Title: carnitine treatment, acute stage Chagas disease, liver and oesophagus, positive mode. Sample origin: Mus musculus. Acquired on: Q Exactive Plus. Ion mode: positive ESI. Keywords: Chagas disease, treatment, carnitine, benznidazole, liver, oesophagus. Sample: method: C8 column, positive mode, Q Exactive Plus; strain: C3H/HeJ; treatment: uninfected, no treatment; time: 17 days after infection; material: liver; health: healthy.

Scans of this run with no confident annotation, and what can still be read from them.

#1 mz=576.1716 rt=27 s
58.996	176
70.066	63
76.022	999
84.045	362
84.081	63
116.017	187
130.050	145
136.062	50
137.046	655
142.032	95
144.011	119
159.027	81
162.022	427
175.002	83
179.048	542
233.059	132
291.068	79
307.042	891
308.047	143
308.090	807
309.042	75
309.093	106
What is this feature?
By mass alone: 130.050 C5H8NO3+, 84.081 C5H10N+, 84.045 C4H6NO+, 70.066 C4H8N+. Possible markers: 84.045 (glutamate or glutamine fragment). No confident formula. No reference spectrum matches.

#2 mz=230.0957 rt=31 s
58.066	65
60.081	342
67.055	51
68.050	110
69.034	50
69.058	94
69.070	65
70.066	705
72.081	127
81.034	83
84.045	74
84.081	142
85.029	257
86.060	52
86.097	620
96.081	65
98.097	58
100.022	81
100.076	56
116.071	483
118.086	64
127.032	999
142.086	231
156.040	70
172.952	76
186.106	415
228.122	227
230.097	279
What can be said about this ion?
Best ion formula, uncertain: C9H16N3O2S+.
Fragment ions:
58.066 C3H8N+
60.081 C3H10N+
67.055 C5H7+
68.050 C4H6N+
69.034 C4H5O+
69.070 C5H9+
70.066 C4H8N+
72.081 C4H10N+
81.034 C5H5O+
84.045 C4H6NO+
84.081 C5H10N+
85.029 C4H5O2+
86.060 C4H8NO+
86.097 C5H12N+
96.081 C6H10N+
98.097 C6H12N+
100.022 C4H6NS+
100.076 C5H10NO+
116.071 C5H10NO2+
118.086 C5H12NO2+
127.032 C5H7N2S+
142.086 C7H12NO2+
186.106 C8H16N3S+
230.097 C9H16N3O2S+ (precursor)

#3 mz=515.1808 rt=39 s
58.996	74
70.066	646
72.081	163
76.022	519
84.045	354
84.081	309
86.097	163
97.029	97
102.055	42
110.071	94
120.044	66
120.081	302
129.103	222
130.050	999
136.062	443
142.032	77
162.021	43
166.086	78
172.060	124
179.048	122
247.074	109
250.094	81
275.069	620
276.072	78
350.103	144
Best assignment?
By mass alone: 130.050 C5H8NO3+, 129.103 C6H13N2O+, 120.081 C8H10N+, 110.071 C5H8N3+, 97.029 C5H5O2+, 86.097 C5H12N+, 84.081 C5H10N+, 84.045 C4H6NO+, 72.081 C4H10N+, 70.066 C4H8N+. Possible markers: 120.081 (phenylalanine immonium), 86.097 (leucine or isoleucine immonium), 84.081 (lysine or pipecolate immonium). No confident formula. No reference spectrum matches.

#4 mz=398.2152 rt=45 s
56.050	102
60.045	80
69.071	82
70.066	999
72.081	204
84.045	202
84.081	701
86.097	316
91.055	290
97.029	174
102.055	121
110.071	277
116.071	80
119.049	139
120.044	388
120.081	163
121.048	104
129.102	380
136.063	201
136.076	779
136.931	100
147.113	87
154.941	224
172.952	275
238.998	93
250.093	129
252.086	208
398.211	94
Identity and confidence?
By mass alone: 147.113 C6H15N2O2+, 120.081 C8H10N+, 116.071 C5H10NO2+, 110.071 C5H8N3+, 102.055 C4H8NO2+, 97.029 C5H5O2+, 91.055 C7H7+, 86.097 C5H12N+, 84.081 C5H10N+, 84.045 C4H6NO+, 72.081 C4H10N+, 70.066 C4H8N+, 69.071 C5H9+, 60.045 C2H6NO+, 56.050 C3H6N+. Possible markers: 120.081 (phenylalanine immonium), 110.071 (histidine immonium), 91.055 (benzyl or tropylium). No confident formula. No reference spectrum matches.

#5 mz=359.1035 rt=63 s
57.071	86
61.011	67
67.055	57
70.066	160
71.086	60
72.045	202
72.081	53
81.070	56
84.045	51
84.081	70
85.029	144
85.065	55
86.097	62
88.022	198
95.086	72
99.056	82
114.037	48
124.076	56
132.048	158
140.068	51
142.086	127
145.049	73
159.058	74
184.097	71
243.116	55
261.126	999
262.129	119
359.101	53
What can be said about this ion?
[M+H]+ of C11H23N2O7PS, probably Phosphopantetheine, CC(C)(COP(=O)(O)O)C(O)C(=O)NCCC(=O)NCCS.
Fragment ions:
57.071 C4H9+
61.011 C2H5S+
67.055 C5H7+
70.066 C4H8N+
71.086 C5H11+
72.045 C3H6NO+
72.081 C4H10N+
81.070 C6H9+
84.045 C4H6NO+
84.081 C5H10N+
85.029 C4H5O2+
85.065 C5H9O+
86.097 C5H12N+
88.022 C3H6NS+
95.086 C7H11+
99.056 C4H7N2O+
114.037 C5H8NS+
124.076 C7H10NO+
132.048 C5H10NOS+
142.086 C7H12NO2+
145.049 C6H9O4+
159.058 C6H11N2OS+
184.097 C9H14NO3+
261.126 C11H21N2O3S+
359.101 C11H24N2O7PS+ (precursor)
Ranked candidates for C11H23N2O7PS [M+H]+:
Phosphopantetheine, CC(C)(COP(=O)(O)O)C(O)C(=O)NCCC(=O)NCCS 77%
other 23%

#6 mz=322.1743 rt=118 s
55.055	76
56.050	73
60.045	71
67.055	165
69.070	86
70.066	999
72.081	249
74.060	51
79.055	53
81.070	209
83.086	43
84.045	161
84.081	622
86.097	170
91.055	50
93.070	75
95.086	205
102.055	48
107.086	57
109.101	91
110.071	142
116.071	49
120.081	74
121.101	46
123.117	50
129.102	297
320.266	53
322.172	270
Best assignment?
By mass alone: 123.117 C9H15+, 120.081 C8H10N+, 110.071 C5H8N3+, 109.101 C8H13+, 107.086 C8H11+, 95.086 C7H11+, 93.070 C7H9+, 86.097 C5H12N+, 84.081 C5H10N+, 84.045 C4H6NO+, 81.070 C6H9+, 79.055 C6H7+, 74.060 C3H8NO+, 72.081 C4H10N+, 70.066 C4H8N+, 69.070 C5H9+, 67.055 C5H7+, 60.045 C2H6NO+, 56.050 C3H6N+, 55.055 C4H7+. Possible markers: 86.097 (leucine or isoleucine immonium), 84.081 (lysine or pipecolate immonium), 84.045 (glutamate or glutamine fragment). No confident formula. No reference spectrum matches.

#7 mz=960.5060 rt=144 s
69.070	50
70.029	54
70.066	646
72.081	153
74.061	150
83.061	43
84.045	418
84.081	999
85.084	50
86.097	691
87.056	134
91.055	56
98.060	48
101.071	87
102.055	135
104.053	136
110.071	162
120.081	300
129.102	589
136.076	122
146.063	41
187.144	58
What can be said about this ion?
By mass alone: 120.081 C8H10N+, 110.071 C5H8N3+, 102.055 C4H8NO2+, 101.071 C4H9N2O+, 91.055 C7H7+, 87.056 C3H7N2O+, 86.097 C5H12N+, 84.081 C5H10N+, 84.045 C4H6NO+, 74.061 C3H8NO+, 72.081 C4H10N+, 70.066 C4H8N+, 70.029 C3H4NO+. Possible markers: 120.081 (phenylalanine immonium), 110.071 (histidine immonium), 86.097 (leucine or isoleucine immonium). No confident formula. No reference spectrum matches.

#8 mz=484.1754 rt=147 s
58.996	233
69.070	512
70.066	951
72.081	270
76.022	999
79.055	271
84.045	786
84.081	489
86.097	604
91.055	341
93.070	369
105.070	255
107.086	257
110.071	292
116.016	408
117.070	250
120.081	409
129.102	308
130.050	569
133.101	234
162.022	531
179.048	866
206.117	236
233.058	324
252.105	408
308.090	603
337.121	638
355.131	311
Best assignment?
By mass alone: 133.101 C10H13+, 130.050 C5H8NO3+, 120.081 C8H10N+, 117.070 C9H9+, 110.071 C5H8N3+, 107.086 C8H11+, 105.070 C8H9+, 93.070 C7H9+, 91.055 C7H7+, 86.097 C5H12N+, 84.081 C5H10N+, 84.045 C4H6NO+, 79.055 C6H7+, 72.081 C4H10N+, 70.066 C4H8N+, 69.070 C5H9+. Possible markers: 120.081 (phenylalanine immonium), 110.071 (histidine immonium), 91.055 (benzyl or tropylium). No confident formula. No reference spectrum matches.

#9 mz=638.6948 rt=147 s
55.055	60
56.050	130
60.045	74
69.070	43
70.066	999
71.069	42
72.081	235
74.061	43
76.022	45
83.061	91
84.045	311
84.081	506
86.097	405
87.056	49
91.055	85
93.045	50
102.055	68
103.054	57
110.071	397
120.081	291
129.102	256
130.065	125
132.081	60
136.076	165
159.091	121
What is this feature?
By mass alone: 159.091 C10H11N2+, 132.081 C9H10N+, 130.065 C9H8N+, 120.081 C8H10N+, 110.071 C5H8N3+, 103.054 C8H7+, 102.055 C4H8NO2+, 93.045 C5H5N2+, 91.055 C7H7+, 86.097 C5H12N+, 84.081 C5H10N+, 84.045 C4H6NO+, 83.061 C4H7N2+, 72.081 C4H10N+, 70.066 C4H8N+, 60.045 C2H6NO+, 56.050 C3H6N+, 55.055 C4H7+. Possible markers: 120.081 (phenylalanine immonium), 110.071 (histidine immonium), 86.097 (leucine or isoleucine immonium). No confident formula. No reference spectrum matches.

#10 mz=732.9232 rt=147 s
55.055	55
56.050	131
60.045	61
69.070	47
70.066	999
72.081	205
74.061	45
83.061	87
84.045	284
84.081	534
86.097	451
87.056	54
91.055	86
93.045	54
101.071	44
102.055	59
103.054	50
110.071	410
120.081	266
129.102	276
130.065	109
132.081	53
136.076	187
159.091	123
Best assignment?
By mass alone: 159.091 C10H11N2+, 132.081 C9H10N+, 130.065 C9H8N+, 120.081 C8H10N+, 110.071 C5H8N3+, 103.054 C8H7+, 102.055 C4H8NO2+, 93.045 C5H5N2+, 91.055 C7H7+, 87.056 C3H7N2O+, 86.097 C5H12N+, 84.081 C5H10N+, 84.045 C4H6NO+, 83.061 C4H7N2+, 72.081 C4H10N+, 70.066 C4H8N+, 60.045 C2H6NO+, 56.050 C3H6N+, 55.055 C4H7+. Possible markers: 120.081 (phenylalanine immonium), 110.071 (histidine immonium), 86.097 (leucine or isoleucine immonium). No confident formula. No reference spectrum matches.

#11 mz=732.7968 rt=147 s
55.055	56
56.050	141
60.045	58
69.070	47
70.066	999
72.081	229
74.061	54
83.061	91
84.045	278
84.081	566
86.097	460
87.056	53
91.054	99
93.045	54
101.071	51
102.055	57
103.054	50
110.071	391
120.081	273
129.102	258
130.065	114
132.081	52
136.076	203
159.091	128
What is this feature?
By mass alone: 159.091 C10H11N2+, 132.081 C9H10N+, 130.065 C9H8N+, 120.081 C8H10N+, 110.071 C5H8N3+, 102.055 C4H8NO2+, 101.071 C4H9N2O+, 93.045 C5H5N2+, 91.054 C7H7+, 87.056 C3H7N2O+, 86.097 C5H12N+, 84.081 C5H10N+, 84.045 C4H6NO+, 83.061 C4H7N2+, 74.061 C3H8NO+, 72.081 C4H10N+, 70.066 C4H8N+, 60.045 C2H6NO+, 56.050 C3H6N+, 55.055 C4H7+. Possible markers: 120.081 (phenylalanine immonium), 110.071 (histidine immonium), 86.097 (leucine or isoleucine immonium). Tentative formulas, best first: C50H102NO+ 0.34. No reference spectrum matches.

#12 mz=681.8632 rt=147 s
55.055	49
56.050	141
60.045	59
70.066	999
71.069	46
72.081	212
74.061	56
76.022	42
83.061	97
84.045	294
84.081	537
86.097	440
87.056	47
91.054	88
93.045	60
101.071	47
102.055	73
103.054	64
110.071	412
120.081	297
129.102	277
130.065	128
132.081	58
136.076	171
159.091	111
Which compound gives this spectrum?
By mass alone: 159.091 C10H11N2+, 132.081 C9H10N+, 130.065 C9H8N+, 120.081 C8H10N+, 110.071 C5H8N3+, 103.054 C8H7+, 102.055 C4H8NO2+, 93.045 C5H5N2+, 91.054 C7H7+, 86.097 C5H12N+, 84.081 C5H10N+, 84.045 C4H6NO+, 83.061 C4H7N2+, 74.061 C3H8NO+, 72.081 C4H10N+, 70.066 C4H8N+, 60.045 C2H6NO+, 56.050 C3H6N+. Possible markers: 120.081 (phenylalanine immonium), 110.071 (histidine immonium), 86.097 (leucine or isoleucine immonium). No confident formula. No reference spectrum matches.

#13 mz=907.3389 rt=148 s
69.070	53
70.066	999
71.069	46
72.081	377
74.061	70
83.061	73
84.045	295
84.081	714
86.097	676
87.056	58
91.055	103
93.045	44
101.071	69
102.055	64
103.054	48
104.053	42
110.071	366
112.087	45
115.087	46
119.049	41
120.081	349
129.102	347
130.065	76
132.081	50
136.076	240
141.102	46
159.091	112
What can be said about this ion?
By mass alone: 159.091 C10H11N2+, 130.065 C9H8N+, 120.081 C8H10N+, 110.071 C5H8N3+, 102.055 C4H8NO2+, 101.071 C4H9N2O+, 91.055 C7H7+, 87.056 C3H7N2O+, 86.097 C5H12N+, 84.081 C5H10N+, 84.045 C4H6NO+, 83.061 C4H7N2+, 74.061 C3H8NO+, 72.081 C4H10N+, 70.066 C4H8N+, 69.070 C5H9+. Possible markers: 120.081 (phenylalanine immonium), 110.071 (histidine immonium), 86.097 (leucine or isoleucine immonium). No confident formula. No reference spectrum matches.

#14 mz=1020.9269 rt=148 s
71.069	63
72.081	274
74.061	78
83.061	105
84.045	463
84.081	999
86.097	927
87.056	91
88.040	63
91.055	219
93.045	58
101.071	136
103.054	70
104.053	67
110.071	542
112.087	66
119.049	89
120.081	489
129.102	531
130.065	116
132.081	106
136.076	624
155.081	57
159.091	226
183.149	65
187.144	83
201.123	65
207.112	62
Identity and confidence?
By mass alone: 159.091 C10H11N2+, 132.081 C9H10N+, 130.065 C9H8N+, 120.081 C8H10N+, 112.087 C5H10N3+, 110.071 C5H8N3+, 103.054 C8H7+, 101.071 C4H9N2O+, 93.045 C5H5N2+, 91.055 C7H7+, 88.040 C3H6NO2+, 87.056 C3H7N2O+, 86.097 C5H12N+, 84.081 C5H10N+, 84.045 C4H6NO+, 83.061 C4H7N2+, 74.061 C3H8NO+, 72.081 C4H10N+. Possible markers: 159.091 (tryptophan immonium), 120.081 (phenylalanine immonium), 110.071 (histidine immonium). No confident formula. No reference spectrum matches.

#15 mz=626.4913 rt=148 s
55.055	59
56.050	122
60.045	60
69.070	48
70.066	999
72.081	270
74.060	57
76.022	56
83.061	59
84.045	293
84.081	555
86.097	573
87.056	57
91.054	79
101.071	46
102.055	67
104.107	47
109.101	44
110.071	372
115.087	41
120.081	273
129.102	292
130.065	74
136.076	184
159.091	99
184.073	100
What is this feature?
By mass alone: 159.091 C10H11N2+, 130.065 C9H8N+, 120.081 C8H10N+, 110.071 C5H8N3+, 102.055 C4H8NO2+, 91.054 C7H7+, 87.056 C3H7N2O+, 86.097 C5H12N+, 84.081 C5H10N+, 84.045 C4H6NO+, 83.061 C4H7N2+, 74.060 C3H8NO+, 72.081 C4H10N+, 70.066 C4H8N+, 60.045 C2H6NO+, 56.050 C3H6N+, 55.055 C4H7+. Possible markers: 120.081 (phenylalanine immonium), 110.071 (histidine immonium), 84.081 (lysine or pipecolate immonium). No confident formula. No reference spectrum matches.

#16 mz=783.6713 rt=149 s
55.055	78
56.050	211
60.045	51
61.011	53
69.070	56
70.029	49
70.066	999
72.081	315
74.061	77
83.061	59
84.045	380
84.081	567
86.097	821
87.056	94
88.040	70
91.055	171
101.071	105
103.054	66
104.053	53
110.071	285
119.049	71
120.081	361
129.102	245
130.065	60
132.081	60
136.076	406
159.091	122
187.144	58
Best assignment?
By mass alone: 159.091 C10H11N2+, 132.081 C9H10N+, 130.065 C9H8N+, 120.081 C8H10N+, 110.071 C5H8N3+, 103.054 C8H7+, 101.071 C4H9N2O+, 91.055 C7H7+, 88.040 C3H6NO2+, 87.056 C3H7N2O+, 86.097 C5H12N+, 84.081 C5H10N+, 84.045 C4H6NO+, 83.061 C4H7N2+, 74.061 C3H8NO+, 72.081 C4H10N+, 70.066 C4H8N+, 69.070 C5H9+, 60.045 C2H6NO+, 56.050 C3H6N+, 55.055 C4H7+. Possible markers: 120.081 (phenylalanine immonium), 110.071 (histidine immonium), 91.055 (benzyl or tropylium). No confident formula. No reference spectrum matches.

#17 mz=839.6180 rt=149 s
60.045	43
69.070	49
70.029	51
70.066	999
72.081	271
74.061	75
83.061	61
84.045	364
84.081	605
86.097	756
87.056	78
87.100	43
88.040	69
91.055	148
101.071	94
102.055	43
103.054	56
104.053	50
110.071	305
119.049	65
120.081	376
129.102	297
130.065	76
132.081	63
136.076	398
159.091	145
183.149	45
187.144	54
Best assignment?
By mass alone: 159.091 C10H11N2+, 132.081 C9H10N+, 130.065 C9H8N+, 120.081 C8H10N+, 110.071 C5H8N3+, 103.054 C8H7+, 101.071 C4H9N2O+, 91.055 C7H7+, 88.040 C3H6NO2+, 87.056 C3H7N2O+, 86.097 C5H12N+, 84.081 C5H10N+, 84.045 C4H6NO+, 83.061 C4H7N2+, 74.061 C3H8NO+, 72.081 C4H10N+, 70.066 C4H8N+, 70.029 C3H4NO+. Possible markers: 120.081 (phenylalanine immonium), 110.071 (histidine immonium), 86.097 (leucine or isoleucine immonium). No confident formula. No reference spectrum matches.

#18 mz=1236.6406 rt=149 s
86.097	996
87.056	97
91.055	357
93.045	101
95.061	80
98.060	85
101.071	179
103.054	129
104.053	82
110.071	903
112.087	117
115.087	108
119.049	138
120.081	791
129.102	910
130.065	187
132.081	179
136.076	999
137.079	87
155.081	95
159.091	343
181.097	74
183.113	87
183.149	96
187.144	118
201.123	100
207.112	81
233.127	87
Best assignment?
By mass alone: 159.091 C10H11N2+, 132.081 C9H10N+, 130.065 C9H8N+, 120.081 C8H10N+, 115.087 C5H11N2O+, 112.087 C5H10N3+, 110.071 C5H8N3+, 103.054 C8H7+, 101.071 C4H9N2O+, 98.060 C5H8NO+, 95.061 C5H7N2+, 93.045 C5H5N2+, 91.055 C7H7+, 87.056 C3H7N2O+, 86.097 C5H12N+. Possible markers: 159.091 (tryptophan immonium), 130.065 (indole methylene), 120.081 (phenylalanine immonium). No confident formula. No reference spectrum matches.

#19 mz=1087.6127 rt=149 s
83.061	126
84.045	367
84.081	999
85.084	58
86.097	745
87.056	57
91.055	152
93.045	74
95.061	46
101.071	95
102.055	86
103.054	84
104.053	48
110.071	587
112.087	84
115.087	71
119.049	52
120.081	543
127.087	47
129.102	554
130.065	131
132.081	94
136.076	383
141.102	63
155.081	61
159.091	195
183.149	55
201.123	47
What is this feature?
By mass alone: 159.091 C10H11N2+, 132.081 C9H10N+, 130.065 C9H8N+, 120.081 C8H10N+, 115.087 C5H11N2O+, 112.087 C5H10N3+, 110.071 C5H8N3+, 103.054 C8H7+, 102.055 C4H8NO2+, 101.071 C4H9N2O+, 93.045 C5H5N2+, 91.055 C7H7+, 87.056 C3H7N2O+, 86.097 C5H12N+, 84.081 C5H10N+, 84.045 C4H6NO+, 83.061 C4H7N2+. Possible markers: 159.091 (tryptophan immonium), 120.081 (phenylalanine immonium), 110.071 (histidine immonium). No confident formula. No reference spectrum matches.
